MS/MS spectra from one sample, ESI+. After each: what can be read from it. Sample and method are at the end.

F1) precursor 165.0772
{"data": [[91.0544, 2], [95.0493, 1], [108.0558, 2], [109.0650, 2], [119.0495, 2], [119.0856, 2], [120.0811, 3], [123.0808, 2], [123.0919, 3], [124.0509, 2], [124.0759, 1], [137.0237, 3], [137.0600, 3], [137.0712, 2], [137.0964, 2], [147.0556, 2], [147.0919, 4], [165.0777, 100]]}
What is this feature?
Fragments with one fitting formula: 137.0712 C7H9N2O+, 137.0600 C8H9O2+, 124.0759 C7H10NO+, 124.0509 C5H6N3O+, 123.0808 C8H11O+, 120.0811 C8H10N+, 119.0856 C9H11+, 109.0650 C7H9O+, 108.0558 C5H6N3+, 95.0493 C6H7O+, 91.0544 C7H7+. Eluted at 1.2 min.

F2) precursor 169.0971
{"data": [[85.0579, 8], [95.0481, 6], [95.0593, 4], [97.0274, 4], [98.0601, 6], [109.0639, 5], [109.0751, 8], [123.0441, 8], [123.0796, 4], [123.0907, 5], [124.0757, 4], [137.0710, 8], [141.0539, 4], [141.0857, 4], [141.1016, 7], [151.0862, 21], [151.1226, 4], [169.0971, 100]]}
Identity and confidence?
Ion formula C8H13N2O2+; adduct and structure open. This scan alone may not settle the call. Eluted at 1.2 min.

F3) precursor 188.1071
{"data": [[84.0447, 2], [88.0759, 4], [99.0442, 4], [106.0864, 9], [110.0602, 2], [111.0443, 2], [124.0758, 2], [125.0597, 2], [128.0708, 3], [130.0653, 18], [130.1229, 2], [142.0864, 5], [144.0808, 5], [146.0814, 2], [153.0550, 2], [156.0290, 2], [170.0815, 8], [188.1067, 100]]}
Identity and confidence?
Tentative composition C12H14NO+. Eluted at 1.6 min.

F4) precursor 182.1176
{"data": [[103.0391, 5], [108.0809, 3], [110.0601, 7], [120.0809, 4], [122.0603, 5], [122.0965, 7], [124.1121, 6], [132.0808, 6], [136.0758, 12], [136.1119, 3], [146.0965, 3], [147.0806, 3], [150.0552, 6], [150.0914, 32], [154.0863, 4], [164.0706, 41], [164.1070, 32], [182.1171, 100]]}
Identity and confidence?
Ion formula C10H16NO2+; adduct and structure open. Eluted at 1.1 min.
Peak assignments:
m/z 182.1171 precursor
m/z 164.1070 C10H14NO+ loss of H2O
m/z 154.0863 C8H12NO2+ loss of C2H4
m/z 150.0914 C9H12NO+ loss of CH4O
m/z 147.0806 C10H11O+ loss of H2O + NH3
m/z 146.0965 C10H12N+ loss of 2 H2O
m/z 136.1119 C9H14N+ loss of CH2O2
m/z 136.0758 C8H10NO+ loss of C2H6O
m/z 132.0808 C9H10N+ loss of CH6O2
m/z 124.1121 C8H14N+ loss of C2H2O2
m/z 122.0965 C8H12N+ loss of C2H4O2
m/z 122.0603 C7H8NO+ loss of C3H8O
m/z 120.0809 C8H10N+ loss of C2H6O2
m/z 110.0601 C6H8NO+ loss of C4H8O
m/z 108.0809 C7H10N+ loss of C3H6O2

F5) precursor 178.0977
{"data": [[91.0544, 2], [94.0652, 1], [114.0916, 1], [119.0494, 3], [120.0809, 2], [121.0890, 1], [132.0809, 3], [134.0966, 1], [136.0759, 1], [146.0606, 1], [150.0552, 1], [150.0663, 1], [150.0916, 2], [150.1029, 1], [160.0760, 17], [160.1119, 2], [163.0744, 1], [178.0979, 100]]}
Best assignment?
Tentative composition C9H12N3O+. Eluted at 1.4 min.

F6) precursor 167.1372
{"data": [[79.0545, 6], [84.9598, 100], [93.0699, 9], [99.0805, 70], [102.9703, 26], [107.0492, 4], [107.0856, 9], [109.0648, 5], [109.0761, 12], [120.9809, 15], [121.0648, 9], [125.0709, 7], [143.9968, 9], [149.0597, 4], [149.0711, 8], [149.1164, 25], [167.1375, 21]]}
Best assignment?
Unknown. Eluted at 1.1 min.

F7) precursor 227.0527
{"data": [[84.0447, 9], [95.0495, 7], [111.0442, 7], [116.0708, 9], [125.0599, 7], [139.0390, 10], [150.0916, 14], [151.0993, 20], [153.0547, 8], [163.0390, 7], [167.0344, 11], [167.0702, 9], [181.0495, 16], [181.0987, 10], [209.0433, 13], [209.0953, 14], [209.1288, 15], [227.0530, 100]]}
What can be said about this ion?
Tentative composition C8H12NaO6+. Eluted at 1.3 min.

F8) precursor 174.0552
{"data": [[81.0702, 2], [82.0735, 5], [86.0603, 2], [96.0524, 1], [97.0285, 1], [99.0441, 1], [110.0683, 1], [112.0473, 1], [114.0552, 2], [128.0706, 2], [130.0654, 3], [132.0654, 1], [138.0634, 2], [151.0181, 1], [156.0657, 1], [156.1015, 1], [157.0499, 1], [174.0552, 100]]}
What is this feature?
Tentative composition C10H8NO2+. Eluted at 1.4 min.

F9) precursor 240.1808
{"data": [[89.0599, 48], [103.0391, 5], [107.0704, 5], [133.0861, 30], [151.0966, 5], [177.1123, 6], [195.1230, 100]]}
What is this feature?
Likely 3,6,9,12-Tetraoxatetradecan-1-ol, CCOCCOCCOCCOCCO (C10H22O5, [M+NH4]+). Eluted at 1.6 min.
Peak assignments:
m/z 195.1230 C8H19O5+ loss of C2H7N
m/z 177.1123 C8H17O4+ loss of C2H9NO
m/z 151.0966 C6H15O4+ from *OCCOCCOCCO
m/z 107.0704 C4H11O3+ from *OCCOCCO
m/z 103.0391 C4H7O3+ loss of C6H19NO2
m/z 89.0599 C4H9O2+ loss of C6H17NO3
Candidates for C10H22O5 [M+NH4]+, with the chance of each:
3,6,9,12-Tetraoxatetradecan-1-ol, CCOCCOCCOCCOCCO, p=73%
not listed, p=27%

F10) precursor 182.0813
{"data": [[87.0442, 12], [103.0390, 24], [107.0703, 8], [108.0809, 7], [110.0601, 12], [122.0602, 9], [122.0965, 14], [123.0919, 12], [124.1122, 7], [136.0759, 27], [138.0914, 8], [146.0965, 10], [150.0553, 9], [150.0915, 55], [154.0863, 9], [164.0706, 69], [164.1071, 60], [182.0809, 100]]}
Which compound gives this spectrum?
Ion C9H12NO3+, likely [M+H]+ of C9H11NO3; structure open. Eluted at 1.1 min.
Peak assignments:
m/z 182.0809 precursor
m/z 164.0706 C9H10NO2+ loss of H2O
m/z 154.0863 C8H12NO2+ loss of CO
m/z 150.0553 C8H8NO2+ loss of CH4O
m/z 138.0914 C8H12NO+ loss of CO2
m/z 136.0759 C8H10NO+ loss of CH2O2
m/z 122.0602 C7H8NO+ loss of C2H4O2
m/z 110.0601 C6H8NO+ loss of C3H4O2
m/z 108.0809 C7H10N+ loss of C2H2O3
m/z 103.0390 C4H7O3+ loss of C5H5N
m/z 87.0442 C4H7O2+ loss of C5H5NO
Candidates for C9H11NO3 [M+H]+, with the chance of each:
Tyrosine, NC(Cc1ccc(O)cc1)C(=O)O, p=12%
3-(ethylamino)-4-hydroxybenzoic acid, CCNc1cc(C(=O)O)ccc1O, p=4%
not listed, p=84%

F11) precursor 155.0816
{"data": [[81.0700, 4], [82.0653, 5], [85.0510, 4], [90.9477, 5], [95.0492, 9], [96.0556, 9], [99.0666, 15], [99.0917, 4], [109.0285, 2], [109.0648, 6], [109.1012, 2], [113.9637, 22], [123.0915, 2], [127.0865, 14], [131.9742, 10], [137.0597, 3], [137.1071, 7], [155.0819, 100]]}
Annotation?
Tentative composition C7H11N2O2+. Eluted at 1.1 min.

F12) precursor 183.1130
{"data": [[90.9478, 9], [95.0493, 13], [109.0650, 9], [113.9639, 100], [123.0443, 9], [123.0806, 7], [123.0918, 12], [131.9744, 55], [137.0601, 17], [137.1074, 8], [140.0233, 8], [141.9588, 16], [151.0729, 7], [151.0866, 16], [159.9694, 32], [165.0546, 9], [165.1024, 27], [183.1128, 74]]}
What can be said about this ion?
Tentative composition C9H15N2O2+. This ion alone may not settle the call. Some main peaks are unassigned, so the spectrum may be mixed. Eluted at 1.4 min.

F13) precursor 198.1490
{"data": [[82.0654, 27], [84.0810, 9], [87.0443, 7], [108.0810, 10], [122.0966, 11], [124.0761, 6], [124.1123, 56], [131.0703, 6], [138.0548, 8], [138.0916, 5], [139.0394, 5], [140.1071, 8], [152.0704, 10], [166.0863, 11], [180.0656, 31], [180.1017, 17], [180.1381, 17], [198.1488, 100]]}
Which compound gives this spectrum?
Tentative composition C11H20NO2+. Eluted at 1.2 min.
Peak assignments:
m/z 198.1488 precursor
m/z 180.1381 C11H18NO+ loss of H2O
m/z 140.1071 C8H14NO+ loss of C3H6O
m/z 138.0916 C8H12NO+ loss of C3H8O
m/z 124.1123 C8H14N+ loss of C3H6O2
m/z 124.0761 C7H10NO+ loss of C4H10O
m/z 122.0966 C8H12N+ loss of C3H8O2
m/z 108.0810 C7H10N+ loss of C4H10O2
m/z 87.0443 C4H7O2+ loss of C7H13N
m/z 84.0810 C5H10N+ loss of C6H10O2
m/z 82.0654 C5H8N+ loss of C6H12O2

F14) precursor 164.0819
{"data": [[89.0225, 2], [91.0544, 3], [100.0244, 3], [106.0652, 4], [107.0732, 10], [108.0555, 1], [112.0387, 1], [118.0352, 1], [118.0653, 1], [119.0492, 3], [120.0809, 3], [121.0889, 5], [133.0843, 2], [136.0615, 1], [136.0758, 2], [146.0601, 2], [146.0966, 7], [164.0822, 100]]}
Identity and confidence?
Tentative composition C8H10N3O+. This ion alone may not settle the call. Eluted at 1.0 min.

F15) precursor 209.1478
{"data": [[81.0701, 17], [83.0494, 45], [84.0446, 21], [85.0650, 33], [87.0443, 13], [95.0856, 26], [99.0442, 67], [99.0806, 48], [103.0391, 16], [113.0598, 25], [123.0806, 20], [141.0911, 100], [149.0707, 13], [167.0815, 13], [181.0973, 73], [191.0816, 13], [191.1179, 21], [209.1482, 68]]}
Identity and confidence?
Not annotated. Eluted at 1.1 min.

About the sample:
Source given for the study: environmental samples
Mass spectrometer: Q Exactive
Study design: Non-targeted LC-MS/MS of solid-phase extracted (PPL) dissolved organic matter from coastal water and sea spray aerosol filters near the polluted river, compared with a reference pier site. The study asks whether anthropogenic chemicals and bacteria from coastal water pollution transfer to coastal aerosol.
Run details: material: aerosol filter extract
Data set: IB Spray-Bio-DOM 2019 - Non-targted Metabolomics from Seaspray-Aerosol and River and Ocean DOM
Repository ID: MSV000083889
